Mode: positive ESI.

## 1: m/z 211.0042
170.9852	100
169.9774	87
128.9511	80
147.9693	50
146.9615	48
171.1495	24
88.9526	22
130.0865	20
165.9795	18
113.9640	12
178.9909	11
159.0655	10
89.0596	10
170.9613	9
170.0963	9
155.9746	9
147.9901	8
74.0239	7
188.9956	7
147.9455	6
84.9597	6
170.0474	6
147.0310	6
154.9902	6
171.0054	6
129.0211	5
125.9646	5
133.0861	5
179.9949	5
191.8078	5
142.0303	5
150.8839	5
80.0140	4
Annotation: Reads as inorganic or metal-containing ion. RT = 7.4 min

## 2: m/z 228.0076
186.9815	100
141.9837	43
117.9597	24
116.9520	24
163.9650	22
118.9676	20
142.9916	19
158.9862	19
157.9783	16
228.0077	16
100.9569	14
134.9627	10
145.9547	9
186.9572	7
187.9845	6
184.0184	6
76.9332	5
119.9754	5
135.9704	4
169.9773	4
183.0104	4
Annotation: Reads as inorganic or metal-containing ion. RT = 7.0 min

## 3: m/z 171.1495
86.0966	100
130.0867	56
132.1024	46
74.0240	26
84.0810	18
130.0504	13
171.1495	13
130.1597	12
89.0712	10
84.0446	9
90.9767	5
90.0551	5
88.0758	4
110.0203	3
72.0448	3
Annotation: Tentative composition C9H19N2O+. This spectrum alone may not be enough to confirm it. Much of the strong signal is not assigned to this ion. RT = 6.3 min

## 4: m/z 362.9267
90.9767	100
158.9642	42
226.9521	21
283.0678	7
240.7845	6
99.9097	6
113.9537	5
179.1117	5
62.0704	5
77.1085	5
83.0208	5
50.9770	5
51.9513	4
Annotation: Reads as inorganic or metal-containing ion. RT = 6.9 min

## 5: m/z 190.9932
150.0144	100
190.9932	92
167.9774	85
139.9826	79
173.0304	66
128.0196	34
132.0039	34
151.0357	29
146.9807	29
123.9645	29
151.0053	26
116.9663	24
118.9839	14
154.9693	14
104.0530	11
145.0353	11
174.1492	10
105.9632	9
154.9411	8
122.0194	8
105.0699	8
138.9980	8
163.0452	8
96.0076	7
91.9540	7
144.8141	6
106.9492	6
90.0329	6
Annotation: Reads as inorganic or metal-containing ion. A better scan would help confirm this. RT = 7.4 min

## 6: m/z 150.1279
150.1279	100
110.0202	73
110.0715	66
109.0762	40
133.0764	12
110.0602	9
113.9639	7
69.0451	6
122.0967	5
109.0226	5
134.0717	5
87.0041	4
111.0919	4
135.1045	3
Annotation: Tentative composition C10H16N+. Much of the strong signal is not assigned to this ion. RT = 6.9 min

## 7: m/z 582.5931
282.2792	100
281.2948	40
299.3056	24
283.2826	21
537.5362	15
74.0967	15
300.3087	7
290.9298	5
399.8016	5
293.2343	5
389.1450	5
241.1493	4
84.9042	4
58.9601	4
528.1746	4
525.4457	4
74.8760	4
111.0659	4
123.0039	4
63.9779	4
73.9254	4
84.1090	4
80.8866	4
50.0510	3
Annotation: Tentative composition C36H76N3O2+. A better scan would help confirm this. RT = 6.8 min.
Structure candidates for C36H72N2O2 [M+NH4]+, most likely first: 0.30 N-[2-(hexadecanoylamino)ethyl]octadecanamide, CCCCCCCCCCCCCCCCCC(=O)NCCNC(=O)CCCCCCCCCCCCCCC; 0.70 none of these
Fragment ions: 537.5362 C34H69N2O2+ loss of C2H7N; 299.3056 C18H39N2O+; 282.2792 C18H36NO+; 281.2948 C18H37N2+; 74.0967 C4H12N+

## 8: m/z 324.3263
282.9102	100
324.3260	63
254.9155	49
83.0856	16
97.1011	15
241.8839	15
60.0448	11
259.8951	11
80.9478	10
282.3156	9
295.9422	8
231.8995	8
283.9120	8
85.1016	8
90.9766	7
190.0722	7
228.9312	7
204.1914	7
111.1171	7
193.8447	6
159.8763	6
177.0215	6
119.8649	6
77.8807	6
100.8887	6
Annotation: The ion is C21H42NO+. A better scan would help confirm this. Much of the strong signal is not assigned to this ion. RT = 6.9 min

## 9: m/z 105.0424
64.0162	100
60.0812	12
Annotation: Tentative composition C4H6N2Na+. RT = 6.9 min.
Fragment ions: 64.0162 C2H3NNa+ loss of C2H3N

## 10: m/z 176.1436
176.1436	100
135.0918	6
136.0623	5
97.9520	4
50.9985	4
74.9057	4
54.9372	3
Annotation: Tentative composition C12H18N+. RT = 6.8 min

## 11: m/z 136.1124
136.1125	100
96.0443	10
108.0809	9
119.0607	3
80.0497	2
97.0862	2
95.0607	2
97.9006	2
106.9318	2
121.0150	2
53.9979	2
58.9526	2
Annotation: The ion is C9H14N+. A better scan would help confirm this. RT = 6.8 min

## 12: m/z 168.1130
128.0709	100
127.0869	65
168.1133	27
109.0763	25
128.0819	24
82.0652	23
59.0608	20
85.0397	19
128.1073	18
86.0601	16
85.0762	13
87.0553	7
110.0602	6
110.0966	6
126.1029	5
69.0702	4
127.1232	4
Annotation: Tentative composition C8H14N3O+. RT = 6.9 min.
Fragment ions: 168.1133 C8H14N3O+ (precursor); 128.1073 C7H14NO+ loss of CN2; 128.0819 C5H10N3O+ loss of C3H4; 127.0869 C6H11N2O+ loss of C2H3N; 126.1029 C6H12N3+ loss of C2H2O; 110.0966 C7H12N+ loss of CH2N2O; 110.0602 C6H8NO+ loss of C2H6N2; 109.0763 C6H9N2+ loss of C2H5NO; 87.0553 C3H7N2O+ loss of C5H7N; 86.0601 C4H8NO+ loss of C4H6N2; 85.0762 C4H9N2+ loss of C4H5NO; 85.0397 C3H5N2O+ loss of C5H9N; 82.0652 C5H8N+ loss of C3H6N2O; 69.0702 C5H9+ loss of C3H5N3O; 59.0608 C2H7N2+

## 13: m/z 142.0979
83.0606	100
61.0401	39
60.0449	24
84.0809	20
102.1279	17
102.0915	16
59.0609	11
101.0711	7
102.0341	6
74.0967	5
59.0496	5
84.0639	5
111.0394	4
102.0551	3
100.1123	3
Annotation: Tentative composition C6H12N3O+. RT = 6.3 min.
Fragment ions: 102.0915 C5H12NO+ loss of CN2; 101.0711 C4H9N2O+ loss of C2H3N; 84.0809 C5H10N+ loss of CH2N2O; 83.0606 C4H7N2+ loss of C2H5NO; 74.0967 C4H12N+ loss of C2N2O; 60.0449 C2H6NO+ loss of C4H6N2; 59.0609 C2H7N2+ loss of C4H5NO; 59.0496 C3H7O+ loss of C3H5N3

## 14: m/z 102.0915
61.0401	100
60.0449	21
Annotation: The ion is C5H12NO+. Much of the strong signal is not assigned to this ion. RT = 6.1 min

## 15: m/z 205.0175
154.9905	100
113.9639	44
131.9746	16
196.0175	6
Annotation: Likely iron adduct ion: FeC7H9N4+. RT = 7.0 min

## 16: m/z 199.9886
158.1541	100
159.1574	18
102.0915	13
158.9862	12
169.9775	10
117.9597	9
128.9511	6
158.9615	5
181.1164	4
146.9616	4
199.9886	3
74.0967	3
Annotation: Reads as inorganic or metal-containing ion. A better scan would help confirm this. RT = 6.2 min

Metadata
Organism: Staphylococcus aureus
Mass spectrometer: Q Exactive
Preparation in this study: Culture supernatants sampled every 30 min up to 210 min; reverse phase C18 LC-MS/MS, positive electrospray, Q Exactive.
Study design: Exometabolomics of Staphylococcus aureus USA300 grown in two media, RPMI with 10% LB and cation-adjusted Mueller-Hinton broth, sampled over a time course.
Sample metadata: medium: cation-adjusted Mueller-Hinton broth; method: C18 reverse phase, positive mode, Q Exactive; material: culture supernatant; time: 060 min
Data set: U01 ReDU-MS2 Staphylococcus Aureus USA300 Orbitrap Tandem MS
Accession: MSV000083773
